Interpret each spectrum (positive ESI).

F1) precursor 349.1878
• <86.0959, 221> <C5H12N+>
• <93.0680, 49>
• <95.0490, 52> <C6H7O+>
• <100.1132, 65>
• <120.0449, 45> <C7H6NO+>
• <122.0715, 78>
• <155.1182, 107> <C8H15N2O+>
• <261.1358, 598> <C16H18N2Na+ loss of C4H8O2>
• <263.1333, 86>
• <331.1778, 1000> <C20H24N2NaO+ loss of H2O>
• <332.1814, 128>
• <333.1734, 177>
-> Best ion formula, uncertain: C20H26N2NaO2+. Retention time: 371 s.

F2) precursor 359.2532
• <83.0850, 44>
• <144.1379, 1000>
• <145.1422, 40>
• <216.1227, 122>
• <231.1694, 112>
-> Formula candidates: C18H35N2O5+ (score 0.90, explains 80%). If right, neutral C18H34N2O5, [M+H]+. Assuming C18H35N2O5+: main product ions: 231.1694 C11H23N2O3+, 216.1227 C10H18NO4+, 144.1379 C8H18NO+, 83.0850 C6H11+. Retention time: 359 s.

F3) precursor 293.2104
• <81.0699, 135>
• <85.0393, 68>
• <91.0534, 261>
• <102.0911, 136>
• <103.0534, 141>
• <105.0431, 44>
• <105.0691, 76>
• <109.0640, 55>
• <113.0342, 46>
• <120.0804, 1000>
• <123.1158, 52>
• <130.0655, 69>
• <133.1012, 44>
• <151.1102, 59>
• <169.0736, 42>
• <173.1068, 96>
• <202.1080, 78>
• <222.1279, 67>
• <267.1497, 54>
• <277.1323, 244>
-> By mass alone: 105.0691 C8H9+, 103.0534 C8H7+, 91.0534 C7H7+, 85.0393 C3H5N2O+, 81.0699 C6H9+. Possible markers: 91.0534 (benzyl or tropylium). Retention time: 368 s.

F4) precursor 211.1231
• <70.0648, 26> <C4H8N+>
• <86.0963, 38>
• <89.0274, 12>
• <100.1115, 19>
• <113.0584, 89>
• <115.0551, 33>
• <154.0650, 151> <C11H8N+ loss of C3H7N>
• <155.0711, 50>
• <168.0767, 12>
• <181.0750, 222> <C12H9N2+ loss of C2H6>
• <182.0834, 283> <C12H10N2+•>
• <183.0860, 36>
• <195.0885, 12>
• <211.1221, 1000> <C14H15N2+ (precursor)>
-> Tentatively 1-propyl-9H-pyrido[3,4-b]indole, CCCc1nccc2c1[nH]c1ccccc12 (C14H14N2, [M+H]+). Retention time: 364 s.
Candidates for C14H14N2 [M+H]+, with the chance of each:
- 65% 1-propyl-9H-pyrido[3,4-b]indole, CCCc1nccc2c1[nH]c1ccccc12
- 35% not listed

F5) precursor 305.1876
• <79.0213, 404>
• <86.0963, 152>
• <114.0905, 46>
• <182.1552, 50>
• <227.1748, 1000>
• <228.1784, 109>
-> By mass alone: 86.0963 C5H12N+. Possible markers: 86.0963 (leucine or isoleucine immonium). Formula candidates: C14H29N2O3S+ (score 0.39, explains 89%). Retention time: 365 s.

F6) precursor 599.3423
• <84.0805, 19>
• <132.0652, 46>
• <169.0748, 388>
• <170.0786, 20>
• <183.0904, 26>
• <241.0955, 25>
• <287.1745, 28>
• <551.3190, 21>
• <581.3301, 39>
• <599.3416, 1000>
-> By mass alone: 132.0652 C5H10NO3+. Formula candidates: C35H48N2NaO5+ (score 0.17, explains 93%); C32H47N4O7+ (score 0.16, explains 90%). Retention time: 392 s.

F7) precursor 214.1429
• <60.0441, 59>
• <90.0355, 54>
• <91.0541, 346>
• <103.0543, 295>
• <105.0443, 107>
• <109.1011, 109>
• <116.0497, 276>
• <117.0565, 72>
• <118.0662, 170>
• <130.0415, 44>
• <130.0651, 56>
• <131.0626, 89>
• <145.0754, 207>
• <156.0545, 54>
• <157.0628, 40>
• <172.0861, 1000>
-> Best ion formula, uncertain: C11H20NO3+. Some main peaks are unassigned, so the spectrum may be mixed. Retention time: 361 s.

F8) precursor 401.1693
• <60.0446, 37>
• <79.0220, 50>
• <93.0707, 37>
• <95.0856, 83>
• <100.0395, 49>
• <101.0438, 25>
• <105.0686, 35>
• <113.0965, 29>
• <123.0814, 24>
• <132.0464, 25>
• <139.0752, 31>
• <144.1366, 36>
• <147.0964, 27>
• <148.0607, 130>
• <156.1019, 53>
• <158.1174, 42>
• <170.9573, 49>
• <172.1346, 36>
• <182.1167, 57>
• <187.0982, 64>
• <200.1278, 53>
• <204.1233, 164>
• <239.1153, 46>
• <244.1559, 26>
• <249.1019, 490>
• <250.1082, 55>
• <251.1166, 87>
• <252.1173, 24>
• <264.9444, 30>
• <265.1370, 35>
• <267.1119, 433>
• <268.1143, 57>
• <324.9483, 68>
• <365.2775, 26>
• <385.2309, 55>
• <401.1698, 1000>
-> By mass alone: 156.1019 C8H14NO2+, 113.0965 C7H13O+, 100.0395 C4H6NO2+, 95.0856 C7H11+, 93.0707 C7H9+, 60.0446 C2H6NO+. Formula candidates: C21H25N2O6+ (score 0.48, explains 80%). Retention time: 387 s.

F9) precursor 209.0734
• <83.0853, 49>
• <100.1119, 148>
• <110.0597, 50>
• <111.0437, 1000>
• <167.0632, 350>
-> Precursor loses C2H2O to 167.0632. Retention time: 387 s.

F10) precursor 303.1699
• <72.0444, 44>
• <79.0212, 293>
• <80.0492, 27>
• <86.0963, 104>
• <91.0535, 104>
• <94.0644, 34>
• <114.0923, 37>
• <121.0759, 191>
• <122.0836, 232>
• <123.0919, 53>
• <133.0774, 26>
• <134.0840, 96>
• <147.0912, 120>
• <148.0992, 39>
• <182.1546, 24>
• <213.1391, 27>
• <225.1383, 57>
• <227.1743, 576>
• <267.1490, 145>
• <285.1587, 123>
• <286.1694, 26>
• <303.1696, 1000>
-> Precursor loses H2O to 285.1587, 2 H2O to 267.1490. By mass alone: 123.0919 C7H11N2+, 94.0644 C6H8N+, 91.0535 C7H7+, 86.0963 C5H12N+, 72.0444 C3H6NO+. Possible markers: 91.0535 (benzyl or tropylium), 86.0963 (leucine or isoleucine immonium). Retention time: 366 s.

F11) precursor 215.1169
• <109.0757, 423> <C6H9N2+>
• <111.0554, 43> <C5H7N2O+>
• <137.0707, 1000> <C7H9N2O+ loss of C6H6>
• <138.0739, 43>
• <215.1169, 372> <C13H15N2O+ (precursor)>
-> Tentatively Butrepyrazinone, Cc1nc(Cc2ccccc2)c(=O)[nH]c1C (C13H14N2O, [M+H]+). Likely class: Diazines. Retention time: 372 s.
Candidates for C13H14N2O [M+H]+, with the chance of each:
- 54% Butrepyrazinone, Cc1nc(Cc2ccccc2)c(=O)[nH]c1C
- 46% not listed

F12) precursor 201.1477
• <67.0542, 49> <C5H7+>
• <79.0545, 148> <C6H7+>
• <81.0699, 417> <C6H9+>
• <83.0489, 44> <C5H7O+>
• <83.0844, 42> <C6H11+>
• <91.0541, 234> <C7H7+>
• <93.0700, 104> <C7H9+>
• <95.0850, 88> <C7H11+>
• <103.0537, 43> <C8H7+ loss of C3H14O3>
• <105.0442, 58>
• <105.0697, 380> <C8H9+ loss of C3H12O3>
• <107.0852, 306> <C8H11+ loss of C3H10O3>
• <109.0655, 65> <C7H9O+ loss of C4H12O2>
• <119.0855, 250> <C9H11+ loss of C2H10O3>
• <121.1009, 526> <C9H13+ loss of C2H8O3>
• <122.1036, 45>
• <123.1164, 693> <C9H15+ loss of C2H6O3>
• <124.1197, 50>
• <147.1164, 1000> <C11H15+ loss of 3 H2O>
• <148.1202, 100>
• <165.1276, 235> <C11H17O+ loss of 2 H2O>
• <183.0901, 41>
-> Likely formula C11H20O3 ([M+H]+, ion C11H21O3+). Retention time: 351 s.

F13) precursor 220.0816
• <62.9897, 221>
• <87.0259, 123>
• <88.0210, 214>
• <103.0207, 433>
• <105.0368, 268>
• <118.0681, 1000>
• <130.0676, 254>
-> Formula candidates: C9H18NOS2+ (score 0.72, explains 86%). If right, neutral C9H17NOS2, [M+H]+. Assuming C9H18NOS2+: peaks explained: 130.0676 C6H12NS+, 118.0681 C5H12NS+, 105.0368 C4H9OS+, 103.0207 C4H7OS+, 88.0210 C3H6NS+, 87.0259 C4H7S+, 62.9897 CH3OS+. Retention time: 364 s.

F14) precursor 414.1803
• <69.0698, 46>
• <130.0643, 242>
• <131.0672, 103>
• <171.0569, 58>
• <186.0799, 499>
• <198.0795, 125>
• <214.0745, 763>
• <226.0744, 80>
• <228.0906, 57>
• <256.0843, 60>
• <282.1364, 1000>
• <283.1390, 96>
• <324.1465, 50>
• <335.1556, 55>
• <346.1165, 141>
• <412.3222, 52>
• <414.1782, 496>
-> Precursor loses C5H8 to 346.1165. By mass alone: 130.0643 C9H8N+. Possible markers: 130.0643 (indole methylene). Retention time: 383 s.

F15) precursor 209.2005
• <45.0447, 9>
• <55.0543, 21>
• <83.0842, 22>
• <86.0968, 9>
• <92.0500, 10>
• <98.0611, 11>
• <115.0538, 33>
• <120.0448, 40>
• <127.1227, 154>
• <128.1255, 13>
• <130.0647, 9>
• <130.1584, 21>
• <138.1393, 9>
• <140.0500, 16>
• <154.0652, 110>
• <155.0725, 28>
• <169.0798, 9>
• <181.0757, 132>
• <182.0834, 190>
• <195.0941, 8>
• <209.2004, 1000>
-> Ion formula C13H25N2+; adduct and structure open. A better scan would help confirm this. Retention time: 361 s.

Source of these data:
Species: Streptomyces sp. BRA-346
MS platform: ESI-qQTOF Impact II
Study design: Streptomyces sp. BRA-346 was cultured in A1 medium with or without chemical elicitors to induce epoxyketone peptide production. Crude ethyl acetate extracts and 50% methanol C8 fractions were compared by UPLC-MS/MS and molecular networking.
Treatment: procaine
Medium: A1 medium
Dose: 100 uM
Data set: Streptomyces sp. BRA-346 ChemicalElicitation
